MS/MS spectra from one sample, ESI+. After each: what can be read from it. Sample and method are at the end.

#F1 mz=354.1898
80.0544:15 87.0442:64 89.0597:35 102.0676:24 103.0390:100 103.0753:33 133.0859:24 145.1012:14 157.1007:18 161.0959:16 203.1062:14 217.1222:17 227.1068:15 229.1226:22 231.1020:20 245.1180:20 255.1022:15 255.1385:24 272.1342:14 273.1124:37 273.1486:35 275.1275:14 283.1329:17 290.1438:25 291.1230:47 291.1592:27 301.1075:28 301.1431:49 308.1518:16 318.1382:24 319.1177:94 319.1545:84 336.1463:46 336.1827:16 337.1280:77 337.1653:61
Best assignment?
Low-mass fragments fit 145.1012 C11H13+, 133.0859 C6H13O3+, 103.0753 C5H11O2+, 103.0390 C4H7O3+, 89.0597 C4H9O2+, 87.0442 C4H7O2+. Possible markers: 133.0859 (polyethylene glycol unit), 89.0597 (polyethylene glycol unit). It comes off at 304 s.

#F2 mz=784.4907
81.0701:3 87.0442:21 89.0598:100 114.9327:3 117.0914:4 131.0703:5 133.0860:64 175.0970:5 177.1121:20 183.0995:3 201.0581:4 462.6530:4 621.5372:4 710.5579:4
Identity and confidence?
[M+NH4]+ of C34H70O18, probably HO-PEG17-OH, OCCOCCOCCOCCOCCOCCOCCOCCOCCOCCOCCOCCOCCOCCOCCOCCOCCO. Likely class: Organooxygen compounds. It comes off at 308 s.
Chance of each structure for C34H70O18 [M+NH4]+: HO-PEG17-OH, OCCOCCOCCOCCOCCOCCOCCOCCOCCOCCOCCOCCOCCOCCOCCOCCOCCO, p=0.87; none of these, p=0.13
Peak formulas, by exact mass: 87.0442 C4H7O2+; 89.0598 C4H9O2+ (*CCOCCO); 131.0703 C6H11O3+; 133.0860 C6H13O3+ (*CCOCCOCCO); 175.0970 C8H15O4+; 177.1121 C8H17O4+ (*CCOCCOCCOCCO)

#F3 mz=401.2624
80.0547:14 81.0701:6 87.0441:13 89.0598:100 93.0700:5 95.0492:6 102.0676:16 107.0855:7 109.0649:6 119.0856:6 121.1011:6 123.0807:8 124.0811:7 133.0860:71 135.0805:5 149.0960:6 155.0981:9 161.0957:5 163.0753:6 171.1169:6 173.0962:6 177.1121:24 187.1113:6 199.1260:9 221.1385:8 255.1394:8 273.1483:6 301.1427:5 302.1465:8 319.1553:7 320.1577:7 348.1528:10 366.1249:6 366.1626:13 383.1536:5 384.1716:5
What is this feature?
Low-mass fragments fit 171.1169 C13H15+, 149.0960 C10H13O+, 135.0805 C9H11O+, 133.0860 C6H13O3+, 119.0856 C9H11+, 109.0649 C7H9O+, 107.0855 C8H11+, 95.0492 C6H7O+, 93.0700 C7H9+, 89.0598 C4H9O2+, 87.0441 C4H7O2+, 81.0701 C6H9+. Possible markers: 133.0860 (polyethylene glycol unit), 89.0598 (polyethylene glycol unit). It comes off at 308 s.

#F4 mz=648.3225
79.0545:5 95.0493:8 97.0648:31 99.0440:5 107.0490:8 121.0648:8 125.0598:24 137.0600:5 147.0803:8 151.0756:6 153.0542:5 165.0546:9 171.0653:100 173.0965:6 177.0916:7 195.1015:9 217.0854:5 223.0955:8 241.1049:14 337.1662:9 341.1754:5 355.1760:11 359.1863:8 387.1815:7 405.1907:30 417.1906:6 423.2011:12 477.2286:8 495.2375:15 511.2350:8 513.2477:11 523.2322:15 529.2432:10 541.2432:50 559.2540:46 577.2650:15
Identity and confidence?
Low-mass fragments fit 171.0653 C8H11O4+, 151.0756 C9H11O2+, 137.0600 C8H9O2+, 125.0598 C7H9O2+, 121.0648 C8H9O+, 107.0490 C7H7O+, 97.0648 C6H9O+, 95.0493 C6H7O+, 79.0545 C6H7+. It comes off at 289 s.

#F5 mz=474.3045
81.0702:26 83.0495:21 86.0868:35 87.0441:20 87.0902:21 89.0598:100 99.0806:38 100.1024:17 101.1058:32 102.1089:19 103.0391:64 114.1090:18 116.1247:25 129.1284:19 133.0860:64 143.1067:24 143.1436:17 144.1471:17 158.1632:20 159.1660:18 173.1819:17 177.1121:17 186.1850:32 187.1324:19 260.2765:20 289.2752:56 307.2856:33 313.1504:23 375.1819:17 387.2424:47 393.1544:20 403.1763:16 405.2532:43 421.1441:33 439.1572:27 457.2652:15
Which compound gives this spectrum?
Low-mass fragments fit 143.1436 C9H19O+, 143.1067 C8H15O2+, 133.0860 C6H13O3+, 103.0391 C4H7O3+, 99.0806 C6H11O+, 89.0598 C4H9O2+, 87.0441 C4H7O2+, 83.0495 C5H7O+, 81.0702 C6H9+. Possible markers: 133.0860 (polyethylene glycol unit), 89.0598 (polyethylene glycol unit). It comes off at 304 s.

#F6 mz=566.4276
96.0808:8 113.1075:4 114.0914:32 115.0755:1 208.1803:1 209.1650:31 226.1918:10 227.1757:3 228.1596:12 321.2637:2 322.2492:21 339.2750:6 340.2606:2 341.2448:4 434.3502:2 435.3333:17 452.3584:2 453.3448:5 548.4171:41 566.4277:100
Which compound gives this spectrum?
Tentatively O=C1CCCCCNC(=O)CCCCCNC(=O)CCCCCNC(=O)CCCCCNC(=O)CCCCCN1 (C30H55N5O5, [M+H]+). It comes off at 293 s.
Chance of each structure for C30H55N5O5 [M+H]+: O=C1CCCCCNC(=O)CCCCCNC(=O)CCCCCNC(=O)CCCCCNC(=O)CCCCCN1, p=0.58; none of these, p=0.42
Peak formulas, by exact mass: 96.0808 C6H10N+; 113.1075 C6H13N2+; 114.0914 C6H12NO+; 209.1650 C12H21N2O+; 226.1918 C12H24N3O+; 227.1757 C12H23N2O2+; 228.1596 C12H22NO3+; 321.2637 C17H37O5+; 322.2492 C18H32N3O2+; 339.2750 C18H35N4O2+; 340.2606 C18H34N3O3+; 341.2448 C18H33N2O4+; 435.3333 C24H43N4O3+ (loss of C6H13NO2); 453.3448 C24H45N4O4+ (loss of C6H11NO); 548.4171 C30H54N5O4+ (loss of H2O); 566.4277 C30H56N5O5+ (precursor)

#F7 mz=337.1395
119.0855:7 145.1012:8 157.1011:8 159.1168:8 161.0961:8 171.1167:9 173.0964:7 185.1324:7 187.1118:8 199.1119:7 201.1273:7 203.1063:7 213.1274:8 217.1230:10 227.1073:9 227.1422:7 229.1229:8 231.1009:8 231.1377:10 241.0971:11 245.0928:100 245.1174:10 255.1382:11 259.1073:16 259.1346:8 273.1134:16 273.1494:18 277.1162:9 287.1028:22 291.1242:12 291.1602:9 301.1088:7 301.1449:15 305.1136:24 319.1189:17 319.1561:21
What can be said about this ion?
Formula candidates: C16H21N2O6+ (57% of fragment height). Mass differences fit CH4O to 305.1136. Low-mass fragments fit 171.1167 C13H15+, 159.1168 C12H15+, 157.1011 C12H13+, 145.1012 C11H13+, 119.0855 C9H11+. It comes off at 298 s.

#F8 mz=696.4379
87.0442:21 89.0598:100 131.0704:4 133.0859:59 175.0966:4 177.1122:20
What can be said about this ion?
[M+NH4]+ of C30H62O16, probably HO-PEG15-OH, OCCOCCOCCOCCOCCOCCOCCOCCOCCOCCOCCOCCOCCOCCOCCO. Likely class: Organooxygen compounds. It comes off at 295 s.
Chance of each structure for C30H62O16 [M+NH4]+: HO-PEG15-OH, OCCOCCOCCOCCOCCOCCOCCOCCOCCOCCOCCOCCOCCOCCOCCO, p=0.89; none of these, p=0.11
Peak formulas, by exact mass: 87.0442 C4H7O2+; 89.0598 C4H9O2+ (*CCOCCO); 133.0859 C6H13O3+ (*CCOCCOCCO); 177.1122 C8H17O4+ (*CCOCCOCCOCCO)

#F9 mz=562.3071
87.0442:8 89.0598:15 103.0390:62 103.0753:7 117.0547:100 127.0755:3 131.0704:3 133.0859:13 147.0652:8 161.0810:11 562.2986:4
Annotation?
Tentatively COC(=O)COCCOCCOCCOCCOCCOCCOCCOCCOCCOCC(=O)O (C23H44O14, [M+NH4]+). Likely class: Carboxylic acids and derivatives. It comes off at 306 s.
Chance of each structure for C23H44O14 [M+NH4]+: COC(=O)COCCOCCOCCOCCOCCOCCOCCOCCOCCOCC(=O)O, p=0.62; none of these, p=0.38
Peak formulas, by exact mass: 87.0442 C4H7O2+; 89.0598 C4H9O2+; 103.0390 C4H7O3+; 103.0753 C5H11O2+; 117.0547 C5H9O3+; 133.0859 C6H13O3+; 147.0652 C6H11O4+; 161.0810 C7H13O4+

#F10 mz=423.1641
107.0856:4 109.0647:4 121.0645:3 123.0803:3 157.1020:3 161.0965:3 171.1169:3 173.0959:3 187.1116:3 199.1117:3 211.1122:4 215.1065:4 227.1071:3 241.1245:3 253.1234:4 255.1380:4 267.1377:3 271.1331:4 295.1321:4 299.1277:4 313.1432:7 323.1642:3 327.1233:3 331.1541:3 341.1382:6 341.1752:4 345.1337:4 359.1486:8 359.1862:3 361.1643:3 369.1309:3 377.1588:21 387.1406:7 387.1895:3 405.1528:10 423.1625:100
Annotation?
Mass differences fit H2O to 405.1528, CH2O2 to 377.1588, CH2O2 + H2O to 359.1486. Low-mass fragments fit 171.1169 C13H15+, 121.0645 C8H9O+, 109.0647 C7H9O+, 107.0856 C8H11+. It comes off at 303 s.

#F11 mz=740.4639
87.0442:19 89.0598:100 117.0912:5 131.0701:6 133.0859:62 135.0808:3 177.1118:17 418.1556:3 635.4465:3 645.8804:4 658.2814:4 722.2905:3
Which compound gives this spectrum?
[M+NH4]+ of C32H66O17, probably HO-PEG16-OH, OCCOCCOCCOCCOCCOCCOCCOCCOCCOCCOCCOCCOCCOCCOCCOCCO. Likely class: Organooxygen compounds. It comes off at 302 s.
Chance of each structure for C32H66O17 [M+NH4]+: HO-PEG16-OH, OCCOCCOCCOCCOCCOCCOCCOCCOCCOCCOCCOCCOCCOCCOCCOCCO, p=0.83; none of these, p=0.17
Peak formulas, by exact mass: 87.0442 C4H7O2+; 89.0598 C4H9O2+ (*CCOCCO); 117.0912 C6H13O2+; 131.0701 C6H11O3+; 133.0859 C6H13O3+ (*CCOCCOCCO); 177.1118 C8H17O4+ (*CCOCCOCCOCCO)

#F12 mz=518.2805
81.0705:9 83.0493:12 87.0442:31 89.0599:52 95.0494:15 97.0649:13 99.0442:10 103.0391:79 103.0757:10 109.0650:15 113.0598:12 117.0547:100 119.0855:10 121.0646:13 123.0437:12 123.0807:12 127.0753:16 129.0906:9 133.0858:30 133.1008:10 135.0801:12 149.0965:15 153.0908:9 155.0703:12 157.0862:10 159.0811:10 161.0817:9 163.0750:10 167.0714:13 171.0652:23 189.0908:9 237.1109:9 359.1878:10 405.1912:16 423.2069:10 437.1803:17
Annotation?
Tentatively COC(=O)COCCOCCOCCOCCOCCOCCOCCOCCOCC(=O)O (C21H40O13, [M+NH4]+). Likely class: Carboxylic acids and derivatives. A better scan would help confirm this. It comes off at 296 s.
Chance of each structure for C21H40O13 [M+NH4]+: COC(=O)COCCOCCOCCOCCOCCOCCOCCOCCOCC(=O)O, p=0.57; none of these, p=0.43
Peak formulas, by exact mass: 81.0705 C6H9+; 83.0493 C5H7O+; 87.0442 C4H7O2+; 89.0599 C4H9O2+; 95.0494 C6H7O+; 97.0649 C6H9O+; 99.0442 C5H7O2+; 103.0391 C4H7O3+; 103.0757 C5H11O2+; 109.0650 C7H9O+; 113.0598 C6H9O2+; 117.0547 C5H9O3+; 119.0855 C9H11+; 121.0646 C8H9O+; 123.0437 C7H7O2+; 127.0753 C7H11O2+; 129.0906 C7H13O2+; 133.0858 C6H13O3+; 133.1008 C10H13+; 135.0801 C9H11O+; 149.0965 C10H13O+; 153.0908 C9H13O2+; 155.0703 C8H11O3+; 157.0862 C8H13O3+; 159.0811 C11H11O+; 161.0817 C7H13O4+; 163.0750 C10H11O2+; 167.0714 C9H11O3+; 171.0652 C8H11O4+; 189.0908 C12H13O2+

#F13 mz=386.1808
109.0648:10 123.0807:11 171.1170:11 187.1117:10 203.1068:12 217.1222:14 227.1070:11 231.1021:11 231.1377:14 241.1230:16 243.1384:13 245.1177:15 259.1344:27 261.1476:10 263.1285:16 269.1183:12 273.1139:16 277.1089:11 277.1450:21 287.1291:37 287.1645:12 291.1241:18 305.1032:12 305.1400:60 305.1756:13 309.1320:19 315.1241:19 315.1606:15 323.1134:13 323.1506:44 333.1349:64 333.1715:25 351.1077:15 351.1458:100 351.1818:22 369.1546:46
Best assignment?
Likely formula C18H24O8 ([M+NH4]+, ion C18H28NO8+). It comes off at 302 s.

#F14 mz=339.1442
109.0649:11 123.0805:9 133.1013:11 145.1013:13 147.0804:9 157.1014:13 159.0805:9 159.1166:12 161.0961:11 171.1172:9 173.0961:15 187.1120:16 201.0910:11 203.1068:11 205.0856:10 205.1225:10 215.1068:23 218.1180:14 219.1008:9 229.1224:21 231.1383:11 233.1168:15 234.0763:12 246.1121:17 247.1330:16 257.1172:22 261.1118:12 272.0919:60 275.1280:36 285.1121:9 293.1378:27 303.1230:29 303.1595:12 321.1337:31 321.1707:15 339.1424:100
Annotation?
Likely formula C17H22O7 ([M+H]+, ion C17H23O7+). It comes off at 288 s.
Peak formulas, by exact mass: 109.0649 C7H9O+; 133.1013 C10H13+; 145.1013 C11H13+ (loss of C6H10O7); 147.0804 C10H11O+ (loss of C7H12O6); 157.1014 C12H13+ (loss of C5H10O7); 159.0805 C11H11O+ (loss of C6H12O6); 159.1166 C12H15+ (loss of C5H8O7); 161.0961 C11H13O+ (loss of C6H10O6); 171.1172 C13H15+ (loss of C4H8O7); 173.0961 C12H13O+ (loss of C5H10O6); 187.1120 C13H15O+ (loss of C4H8O6); 201.0910 C13H13O2+ (loss of C4H10O5); 203.1068 C13H15O2+ (loss of C4H8O5); 205.0856 C12H13O3+ (loss of C5H10O4); 205.1225 C13H17O2+ (loss of C4H6O5); 215.1068 C14H15O2+ (loss of C3H8O5); 219.1008 C13H15O3+ (loss of C4H8O4); 229.1224 C15H17O2+ (loss of C2H6O5); 231.1383 C15H19O2+ (loss of C2H4O5); 233.1168 C14H17O3+ (loss of C3H6O4); 247.1330 C15H19O3+ (loss of C2H4O4); 257.1172 C16H17O3+ (loss of CH6O4); 261.1118 C15H17O4+ (loss of C2H6O3); 275.1280 C16H19O4+ (loss of CH2O2 + H2O); 285.1121 C17H17O4+ (loss of 3 H2O); 293.1378 C16H21O5+ (loss of CH2O2); 303.1230 C17H19O5+ (loss of 2 H2O); 321.1337 C17H21O6+ (loss of H2O); 339.1424 C17H23O7+ (precursor)

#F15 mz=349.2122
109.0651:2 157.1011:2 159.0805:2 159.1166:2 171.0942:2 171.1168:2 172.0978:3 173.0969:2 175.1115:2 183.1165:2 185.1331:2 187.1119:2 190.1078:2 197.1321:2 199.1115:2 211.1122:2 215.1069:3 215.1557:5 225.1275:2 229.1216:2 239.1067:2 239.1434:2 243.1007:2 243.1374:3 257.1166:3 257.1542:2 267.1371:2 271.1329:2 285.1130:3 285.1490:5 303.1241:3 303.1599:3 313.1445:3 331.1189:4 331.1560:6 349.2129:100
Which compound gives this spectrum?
Probably not a sample metabolite as such: calcium adduct ion, CaC13H33N4O4+. It comes off at 298 s.

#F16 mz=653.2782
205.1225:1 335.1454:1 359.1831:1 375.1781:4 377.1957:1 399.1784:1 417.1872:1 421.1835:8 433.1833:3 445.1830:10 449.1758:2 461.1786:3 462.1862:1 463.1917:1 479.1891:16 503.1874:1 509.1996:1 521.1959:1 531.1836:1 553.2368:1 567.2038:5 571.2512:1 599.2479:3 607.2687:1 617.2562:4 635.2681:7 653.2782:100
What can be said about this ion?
Mass differences fit H2O to 635.2681, 2 H2O to 617.2562, 3 H2O to 599.2479. It comes off at 289 s.

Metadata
Source given for the study: environmental samples
Acquired on: Q Exactive
Preparation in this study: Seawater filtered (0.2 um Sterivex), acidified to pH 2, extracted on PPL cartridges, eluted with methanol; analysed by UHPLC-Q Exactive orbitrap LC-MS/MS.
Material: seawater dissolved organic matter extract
Setting: dark incubation experiment
Extract: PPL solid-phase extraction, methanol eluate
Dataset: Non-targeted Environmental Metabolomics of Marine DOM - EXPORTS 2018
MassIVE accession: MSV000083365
